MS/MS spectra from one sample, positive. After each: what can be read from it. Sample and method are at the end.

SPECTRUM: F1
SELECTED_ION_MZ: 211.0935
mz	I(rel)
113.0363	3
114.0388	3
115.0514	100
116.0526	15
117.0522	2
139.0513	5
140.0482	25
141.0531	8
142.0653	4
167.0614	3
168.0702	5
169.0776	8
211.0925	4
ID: Candidate ion formulas, none certain: C6H15N2O6+ 0.21. It comes off at 16.3 min.

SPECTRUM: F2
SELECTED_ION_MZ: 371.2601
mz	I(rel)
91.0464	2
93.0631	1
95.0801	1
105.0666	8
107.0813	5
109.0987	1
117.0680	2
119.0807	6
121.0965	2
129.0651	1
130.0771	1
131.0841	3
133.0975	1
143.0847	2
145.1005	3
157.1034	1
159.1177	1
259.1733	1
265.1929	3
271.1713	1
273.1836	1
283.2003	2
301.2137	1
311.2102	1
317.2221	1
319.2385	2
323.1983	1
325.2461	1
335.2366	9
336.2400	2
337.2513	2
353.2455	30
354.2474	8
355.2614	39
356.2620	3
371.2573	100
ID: Best ion formula, uncertain: C24H35O3+. It comes off at 16.5 min.

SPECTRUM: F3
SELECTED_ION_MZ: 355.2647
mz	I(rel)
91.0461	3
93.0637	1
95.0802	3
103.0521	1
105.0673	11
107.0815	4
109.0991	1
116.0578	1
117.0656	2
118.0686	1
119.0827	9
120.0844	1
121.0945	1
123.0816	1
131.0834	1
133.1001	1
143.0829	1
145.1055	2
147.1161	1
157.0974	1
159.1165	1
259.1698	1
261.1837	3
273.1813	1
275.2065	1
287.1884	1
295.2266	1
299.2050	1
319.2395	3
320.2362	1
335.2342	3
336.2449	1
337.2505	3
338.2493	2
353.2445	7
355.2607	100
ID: Low-mass fragments fit 159.1165 C12H15+, 123.0816 C8H11O+, 117.0656 C4H9N2O2+, 107.0815 C3H11N2O2+. It comes off at 16.5 min.

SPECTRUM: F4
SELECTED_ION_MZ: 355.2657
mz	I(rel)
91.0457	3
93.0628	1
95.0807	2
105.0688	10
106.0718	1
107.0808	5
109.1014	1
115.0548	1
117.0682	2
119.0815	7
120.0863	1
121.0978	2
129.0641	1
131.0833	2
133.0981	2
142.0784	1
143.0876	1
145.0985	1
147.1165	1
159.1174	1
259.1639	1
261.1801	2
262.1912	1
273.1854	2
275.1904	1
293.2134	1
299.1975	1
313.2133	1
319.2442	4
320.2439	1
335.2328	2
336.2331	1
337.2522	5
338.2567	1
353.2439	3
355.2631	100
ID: Best ion formula, uncertain: C24H35O2+. Possibly formed in the source. It comes off at 16.5 min.

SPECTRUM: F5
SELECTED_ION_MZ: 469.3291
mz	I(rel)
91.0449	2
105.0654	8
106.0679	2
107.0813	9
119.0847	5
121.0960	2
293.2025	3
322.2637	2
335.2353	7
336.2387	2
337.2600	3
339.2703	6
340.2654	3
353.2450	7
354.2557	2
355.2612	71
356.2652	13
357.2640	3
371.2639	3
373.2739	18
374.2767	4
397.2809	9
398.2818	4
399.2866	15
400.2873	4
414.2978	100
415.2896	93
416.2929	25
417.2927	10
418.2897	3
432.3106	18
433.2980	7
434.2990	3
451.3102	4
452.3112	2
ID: Low-mass fragments fit 107.0813 C3H11N2O2+, 105.0654 C3H9N2O2+. It comes off at 16.8 min.

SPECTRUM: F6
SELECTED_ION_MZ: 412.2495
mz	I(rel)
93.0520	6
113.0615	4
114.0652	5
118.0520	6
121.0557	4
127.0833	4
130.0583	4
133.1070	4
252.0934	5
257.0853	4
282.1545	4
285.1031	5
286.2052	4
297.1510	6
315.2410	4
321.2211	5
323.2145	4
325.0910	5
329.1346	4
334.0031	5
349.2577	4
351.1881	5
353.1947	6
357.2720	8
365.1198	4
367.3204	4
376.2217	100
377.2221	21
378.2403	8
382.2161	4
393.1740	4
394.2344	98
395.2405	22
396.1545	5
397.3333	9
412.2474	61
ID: Best ion formula, uncertain: C25H34NO4+. It comes off at 17.1 min.

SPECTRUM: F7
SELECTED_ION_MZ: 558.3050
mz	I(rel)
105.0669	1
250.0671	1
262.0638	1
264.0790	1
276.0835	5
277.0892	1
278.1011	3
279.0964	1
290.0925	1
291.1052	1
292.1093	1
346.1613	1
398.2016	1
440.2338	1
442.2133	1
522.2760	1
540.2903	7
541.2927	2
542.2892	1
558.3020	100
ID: Candidate ion formulas, none certain: C29H45NNaO8+ 0.15. It comes off at 17.2 min.

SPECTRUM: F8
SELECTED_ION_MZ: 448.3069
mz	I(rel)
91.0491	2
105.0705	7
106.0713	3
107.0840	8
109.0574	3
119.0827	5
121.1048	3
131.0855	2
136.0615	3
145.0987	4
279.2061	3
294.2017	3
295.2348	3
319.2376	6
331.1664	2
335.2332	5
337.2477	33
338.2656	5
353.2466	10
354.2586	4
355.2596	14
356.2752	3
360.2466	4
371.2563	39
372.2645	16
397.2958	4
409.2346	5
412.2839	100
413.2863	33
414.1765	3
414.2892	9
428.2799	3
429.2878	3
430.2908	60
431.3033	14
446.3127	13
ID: Precursor loses 2 H2O to 412.2839. Low-mass fragments fit 105.0705 C8H9+. It comes off at 17.2 min.

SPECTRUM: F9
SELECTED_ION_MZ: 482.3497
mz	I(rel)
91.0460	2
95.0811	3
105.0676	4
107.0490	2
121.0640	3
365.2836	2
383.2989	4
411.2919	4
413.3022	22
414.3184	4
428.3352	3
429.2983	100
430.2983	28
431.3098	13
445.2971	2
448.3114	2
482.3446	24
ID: Candidate ion formulas, none certain: C27H48NO6+ 0.44. It comes off at 17.5 min.

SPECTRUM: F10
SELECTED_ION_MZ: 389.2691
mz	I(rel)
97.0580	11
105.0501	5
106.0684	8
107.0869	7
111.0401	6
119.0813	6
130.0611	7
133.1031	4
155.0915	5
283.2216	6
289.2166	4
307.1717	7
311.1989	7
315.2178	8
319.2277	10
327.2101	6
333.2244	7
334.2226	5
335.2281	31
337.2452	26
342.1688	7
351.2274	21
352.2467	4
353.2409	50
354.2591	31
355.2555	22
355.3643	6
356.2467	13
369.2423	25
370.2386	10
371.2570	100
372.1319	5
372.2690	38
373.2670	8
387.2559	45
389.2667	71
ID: Composition C24H37O4+; not identified further. It comes off at 17.7 min.

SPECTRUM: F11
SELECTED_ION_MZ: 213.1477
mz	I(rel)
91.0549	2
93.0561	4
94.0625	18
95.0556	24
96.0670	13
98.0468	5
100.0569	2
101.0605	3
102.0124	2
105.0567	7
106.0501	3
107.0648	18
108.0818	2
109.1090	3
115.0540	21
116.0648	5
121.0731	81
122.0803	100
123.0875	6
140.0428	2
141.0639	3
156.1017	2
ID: No annotation. It comes off at 17.7 min.

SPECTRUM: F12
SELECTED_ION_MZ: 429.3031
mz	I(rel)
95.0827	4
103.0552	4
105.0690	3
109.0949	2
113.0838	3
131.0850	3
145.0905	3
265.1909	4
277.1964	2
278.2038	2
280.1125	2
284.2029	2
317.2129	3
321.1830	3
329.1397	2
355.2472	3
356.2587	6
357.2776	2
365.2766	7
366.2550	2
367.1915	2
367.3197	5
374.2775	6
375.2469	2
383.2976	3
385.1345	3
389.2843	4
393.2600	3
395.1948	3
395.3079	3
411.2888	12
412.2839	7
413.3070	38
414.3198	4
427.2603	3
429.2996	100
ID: Best ion formula, uncertain: C27H41O4+. This spectrum alone may not be enough to confirm it. It comes off at 17.9 min.

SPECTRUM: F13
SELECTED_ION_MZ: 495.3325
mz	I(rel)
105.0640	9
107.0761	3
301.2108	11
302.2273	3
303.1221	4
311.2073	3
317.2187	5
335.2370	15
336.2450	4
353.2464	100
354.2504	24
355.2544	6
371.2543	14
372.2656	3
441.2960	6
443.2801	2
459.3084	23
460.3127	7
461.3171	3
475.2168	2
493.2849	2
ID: Composition C28H47O7+; not identified further. Some main peaks are unassigned, so the spectrum may be mixed. It comes off at 18.0 min.

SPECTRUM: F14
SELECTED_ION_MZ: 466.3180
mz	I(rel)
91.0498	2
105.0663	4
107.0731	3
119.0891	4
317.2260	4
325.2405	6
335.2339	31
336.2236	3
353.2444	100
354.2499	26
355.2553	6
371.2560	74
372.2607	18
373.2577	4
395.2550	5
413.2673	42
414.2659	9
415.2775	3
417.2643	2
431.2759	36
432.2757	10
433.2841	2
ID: Best ion formula, uncertain: C26H44NO6+. This spectrum alone may not be enough to confirm it. It comes off at 18.0 min.

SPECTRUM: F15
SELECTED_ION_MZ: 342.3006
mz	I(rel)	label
282.2777	100	C18H36NO+ loss of C2H4O2
283.2802	23
284.2835	2
342.2985	94	C20H40NO3+ precursor
ID: Ion C20H40NO3+, likely [M+H]+ of C20H39NO3; structure open. It comes off at 18.1 min.

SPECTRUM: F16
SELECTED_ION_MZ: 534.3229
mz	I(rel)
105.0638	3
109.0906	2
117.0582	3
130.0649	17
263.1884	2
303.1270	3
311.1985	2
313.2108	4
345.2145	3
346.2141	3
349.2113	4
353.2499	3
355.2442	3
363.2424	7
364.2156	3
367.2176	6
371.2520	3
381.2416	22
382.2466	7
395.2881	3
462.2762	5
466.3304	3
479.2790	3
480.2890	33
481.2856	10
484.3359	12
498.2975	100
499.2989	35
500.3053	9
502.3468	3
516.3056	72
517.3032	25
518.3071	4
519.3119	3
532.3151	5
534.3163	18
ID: Precursor loses 3 H2O to 480.2890. Low-mass fragments fit 130.0649 C9H8N+. Often a marker: 130.0649 (indole methylene); isomers are possible. It comes off at 18.5 min.

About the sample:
Listed for the study as a whole: Salinispora, Pseudomonas stutzeri, Pseudomonas plecoglossicida, Bacillus velezensis
Acquired on: micrOTOF-Q II
Preparation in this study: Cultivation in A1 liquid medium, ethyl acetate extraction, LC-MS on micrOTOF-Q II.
Material: culture extract
Medium: A1 liquid medium
Extract: ethyl acetate
Dataset: Dataset Creation from GNPS Molcular Networking - LOTE03
Repository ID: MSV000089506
